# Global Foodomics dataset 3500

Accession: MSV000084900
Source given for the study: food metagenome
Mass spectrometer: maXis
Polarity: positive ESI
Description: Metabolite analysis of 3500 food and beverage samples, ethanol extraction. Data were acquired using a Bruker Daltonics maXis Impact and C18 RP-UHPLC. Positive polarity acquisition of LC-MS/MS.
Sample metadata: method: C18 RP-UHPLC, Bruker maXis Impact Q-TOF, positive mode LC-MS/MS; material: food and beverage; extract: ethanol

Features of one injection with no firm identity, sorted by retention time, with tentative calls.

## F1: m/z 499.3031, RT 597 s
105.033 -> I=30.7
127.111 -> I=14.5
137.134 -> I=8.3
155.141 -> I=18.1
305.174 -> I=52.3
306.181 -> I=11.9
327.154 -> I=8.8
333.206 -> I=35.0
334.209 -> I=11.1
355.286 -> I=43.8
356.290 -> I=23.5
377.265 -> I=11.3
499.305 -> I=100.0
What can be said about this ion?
Candidate ion formulas, none certain: C30H43O6+ (score 0.23, explains 95%).

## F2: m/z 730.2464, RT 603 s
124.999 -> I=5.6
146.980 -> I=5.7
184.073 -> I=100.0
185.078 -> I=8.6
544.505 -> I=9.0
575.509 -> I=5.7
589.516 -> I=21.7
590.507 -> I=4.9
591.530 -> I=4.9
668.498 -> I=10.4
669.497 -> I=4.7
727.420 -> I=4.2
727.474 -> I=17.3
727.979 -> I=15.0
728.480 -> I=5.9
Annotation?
No confident match or formula.

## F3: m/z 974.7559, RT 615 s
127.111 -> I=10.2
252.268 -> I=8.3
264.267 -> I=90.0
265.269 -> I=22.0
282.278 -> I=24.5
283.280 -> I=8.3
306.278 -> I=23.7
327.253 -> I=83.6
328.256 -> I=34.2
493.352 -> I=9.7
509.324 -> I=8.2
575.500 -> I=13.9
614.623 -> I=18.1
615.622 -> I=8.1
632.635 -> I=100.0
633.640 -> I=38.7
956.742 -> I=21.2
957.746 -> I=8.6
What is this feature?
Likely the lipid Hex2Cer 42:1;O2 (C54H103NO13, [M+H]+). (p = 0.84).
Peak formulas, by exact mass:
  956.742 C54H102NO12+ (loss of H2O)
  632.635 C42H82NO2+
  614.623 C42H80NO+
  575.500 C37H67O4+
  493.352 C29H49O6+
  327.253 C19H35O4+
  306.278 C20H36NO+
  282.278 C18H36NO+
  264.267 C18H34N+
  252.268 C17H34N+
  127.111 C8H15O+

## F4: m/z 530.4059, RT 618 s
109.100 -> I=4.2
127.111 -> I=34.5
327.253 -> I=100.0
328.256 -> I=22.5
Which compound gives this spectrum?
Ion C29H56NO7+, likely [M+NH4]+ of C29H52O7; structure open. Likely class: Glycerolipids. (p = 0.96).
Peak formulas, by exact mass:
  327.253 C19H35O4+
  127.111 C8H15O+
  109.100 C8H13+

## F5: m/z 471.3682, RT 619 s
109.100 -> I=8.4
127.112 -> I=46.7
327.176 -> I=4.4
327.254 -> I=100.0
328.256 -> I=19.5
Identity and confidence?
Best ion formula, uncertain: C27H51O6+.
Peak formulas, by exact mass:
  327.254 C19H35O4+
  127.112 C8H15O+
  109.100 C8H13+

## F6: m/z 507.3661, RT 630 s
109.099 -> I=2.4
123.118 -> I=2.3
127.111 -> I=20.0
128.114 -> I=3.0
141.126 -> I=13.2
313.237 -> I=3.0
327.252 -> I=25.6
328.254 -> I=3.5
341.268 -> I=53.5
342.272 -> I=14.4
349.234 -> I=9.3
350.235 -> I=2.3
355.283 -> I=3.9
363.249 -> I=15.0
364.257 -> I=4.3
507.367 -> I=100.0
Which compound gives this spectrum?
Best ion formula, uncertain: C28H52NaO6+.
Peak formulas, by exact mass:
  507.367 C28H52NaO6+ precursor
  363.249 C20H36NaO4+
  349.234 C19H34NaO4+
  313.237 C18H33O4+
  141.126 C9H17O+
  127.111 C8H15O+
  123.118 C9H15+

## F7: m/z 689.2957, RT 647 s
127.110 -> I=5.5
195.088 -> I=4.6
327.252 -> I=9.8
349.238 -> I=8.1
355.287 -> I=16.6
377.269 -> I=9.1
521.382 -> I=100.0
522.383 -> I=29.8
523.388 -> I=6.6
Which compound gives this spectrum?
Unknown.

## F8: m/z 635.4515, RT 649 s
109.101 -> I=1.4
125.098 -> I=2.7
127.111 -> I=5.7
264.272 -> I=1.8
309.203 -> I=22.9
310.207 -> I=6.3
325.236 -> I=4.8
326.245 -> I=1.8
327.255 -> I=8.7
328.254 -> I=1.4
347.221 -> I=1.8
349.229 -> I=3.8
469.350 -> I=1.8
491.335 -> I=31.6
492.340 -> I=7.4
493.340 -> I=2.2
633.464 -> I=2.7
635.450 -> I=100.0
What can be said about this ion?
Best ion formula, uncertain: C35H64NaO8+.
Peak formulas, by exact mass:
  635.450 C35H64NaO8+ precursor
  491.335 C27H48NaO6+
  349.229 C19H34NaO4+
  327.255 C19H35O4+
  127.111 C8H15O+
  109.101 C8H13+

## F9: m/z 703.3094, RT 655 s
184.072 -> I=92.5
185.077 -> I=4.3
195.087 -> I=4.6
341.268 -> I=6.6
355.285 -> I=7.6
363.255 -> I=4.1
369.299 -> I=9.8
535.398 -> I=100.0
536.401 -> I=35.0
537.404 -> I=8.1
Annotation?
No annotation.

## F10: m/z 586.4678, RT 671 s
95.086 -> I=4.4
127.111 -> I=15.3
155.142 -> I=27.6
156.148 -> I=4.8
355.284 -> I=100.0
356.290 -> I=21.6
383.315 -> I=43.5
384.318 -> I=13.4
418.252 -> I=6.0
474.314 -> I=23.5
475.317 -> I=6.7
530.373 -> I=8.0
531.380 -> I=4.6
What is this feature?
Best ion formula, uncertain: C33H64NO7+.
Peak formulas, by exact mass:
  383.315 C23H43O4+
  355.284 C21H39O4+
  155.142 C10H19O+
  127.111 C8H15O+
  95.086 C7H11+

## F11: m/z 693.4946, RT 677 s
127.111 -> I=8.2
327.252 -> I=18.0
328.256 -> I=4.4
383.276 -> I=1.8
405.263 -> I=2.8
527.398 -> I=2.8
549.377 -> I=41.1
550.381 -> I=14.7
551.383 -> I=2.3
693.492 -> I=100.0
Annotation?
[M+Na]+ of C38H70O9; best candidate, uncertain: CCCCCCCC(=O)OCC(COCC(COC(=O)CCCCCCC)OC(=O)CCCCCCC)OC(=O)CCCCCCC. Likely class: Glycerolipids. (p = 0.60).
Peak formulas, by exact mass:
  693.492 C38H70NaO9+ precursor
  549.377 C30H54NaO7+
  527.398 C32H56NaO4+
  405.263 C22H38NaO5+
  127.111 C8H15O+
Candidates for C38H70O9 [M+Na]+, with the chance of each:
  CCCCCCCC(=O)OCC(COCC(COC(=O)CCCCCCC)OC(=O)CCCCCCC)OC(=O)CCCCCCC (60%)
  CCCCCCCC(=O)OCC(O)CC(CCCCCC)C(=O)OC(COC(=O)CCCCCCC)COC(=O)CCCCCCC (6%)
  none of these (34%)

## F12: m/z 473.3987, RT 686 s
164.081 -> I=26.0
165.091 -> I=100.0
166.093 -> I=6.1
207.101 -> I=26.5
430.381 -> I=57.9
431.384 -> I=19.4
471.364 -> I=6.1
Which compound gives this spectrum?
Candidate ion formulas, none certain: C31H53O3+ (score 0.72, explains 87%). The first would be C31H52O3 as [M+H]+. Under C31H53O3+: assigned ions: 207.101 C12H15O3+, 165.091 C10H13O2+.

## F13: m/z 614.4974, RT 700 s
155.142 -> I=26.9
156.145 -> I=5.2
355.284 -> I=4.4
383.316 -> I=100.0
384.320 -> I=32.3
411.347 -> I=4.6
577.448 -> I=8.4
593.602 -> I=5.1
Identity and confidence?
Candidate ion formulas, none certain: C35H68NO7+ (score 0.54, explains 73%). Under C35H68NO7+: assigned ions: 411.347 C25H47O4+, 383.316 C23H43O4+, 355.284 C21H39O4+, 155.142 C10H19O+.

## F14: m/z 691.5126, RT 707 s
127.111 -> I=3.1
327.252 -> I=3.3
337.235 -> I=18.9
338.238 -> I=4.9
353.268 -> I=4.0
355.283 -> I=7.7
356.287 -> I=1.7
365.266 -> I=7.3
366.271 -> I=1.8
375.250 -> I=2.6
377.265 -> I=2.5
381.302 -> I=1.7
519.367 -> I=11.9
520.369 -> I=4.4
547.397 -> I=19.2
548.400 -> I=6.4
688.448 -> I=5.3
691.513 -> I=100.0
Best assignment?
Ion C39H72NaO8+, likely [M+Na]+ of C39H72O8; structure open. (p = 0.82).
Peak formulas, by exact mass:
  691.513 C39H72NaO8+ precursor
  547.397 C31H56NaO6+
  519.367 C29H52NaO6+
  381.302 C23H41O4+
  127.111 C8H15O+
Candidates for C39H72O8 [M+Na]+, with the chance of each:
  CCCCCCCCCC(=O)OCCCCCCCC(=O)OCC(COC(=O)CCCCCCC)OC(=O)CCCCCCCCC (in silico) (11%)
  none of these (89%)

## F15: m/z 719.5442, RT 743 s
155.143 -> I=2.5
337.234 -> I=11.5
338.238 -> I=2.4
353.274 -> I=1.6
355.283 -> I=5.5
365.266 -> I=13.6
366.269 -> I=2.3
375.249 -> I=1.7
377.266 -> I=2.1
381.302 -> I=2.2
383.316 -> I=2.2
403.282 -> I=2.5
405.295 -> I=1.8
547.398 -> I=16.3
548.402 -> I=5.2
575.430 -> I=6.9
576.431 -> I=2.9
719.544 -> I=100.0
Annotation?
Ion C41H76NaO8+, likely [M+Na]+ of C41H76O8; structure open. (p = 0.90).
Peak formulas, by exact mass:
  719.544 C41H76NaO8+ precursor
  575.430 C33H60NaO6+
  547.398 C31H56NaO6+
  403.282 C23H40NaO4+
  381.302 C23H41O4+
  155.143 C10H19O+

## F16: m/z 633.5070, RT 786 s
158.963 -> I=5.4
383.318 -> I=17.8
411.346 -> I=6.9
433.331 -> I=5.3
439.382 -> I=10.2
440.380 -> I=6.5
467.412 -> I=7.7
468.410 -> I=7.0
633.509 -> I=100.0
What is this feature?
Ion C37H70NaO6+, likely [M+Na]+ of C37H70O6; structure open. Likely class: Glycerolipids. (p = 0.81).
Peak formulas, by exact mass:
  633.509 C37H70NaO6+ precursor
  467.412 C29H55O4+
  433.331 C25H46NaO4+
  383.318 C23H43O4+

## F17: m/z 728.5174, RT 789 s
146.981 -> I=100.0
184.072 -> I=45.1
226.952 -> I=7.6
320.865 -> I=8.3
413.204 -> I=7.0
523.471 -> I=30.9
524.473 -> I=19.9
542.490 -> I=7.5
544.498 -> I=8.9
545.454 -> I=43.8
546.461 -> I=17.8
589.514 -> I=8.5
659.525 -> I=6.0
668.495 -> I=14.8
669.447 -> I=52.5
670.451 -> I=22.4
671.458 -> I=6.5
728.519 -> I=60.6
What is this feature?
Ion C38H76NNaO8P+, likely [M+Na]+ of C38H76NO8P; structure open. Likely class: Glycerophospholipids. (p = 0.73).
Peak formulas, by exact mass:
  728.519 C38H76NNaO8P+ precursor
  671.458 C35H69NaO8P+ (loss of C3H7N)
  669.447 C35H67NaO8P+ (loss of C3H9N)
  668.495 C36H72NNaO6P+ (loss of C2H4O2)
  589.514 C36H70NaO4+
  413.204 C19H35NaO6P+
  146.981 C2H5NaO4P+
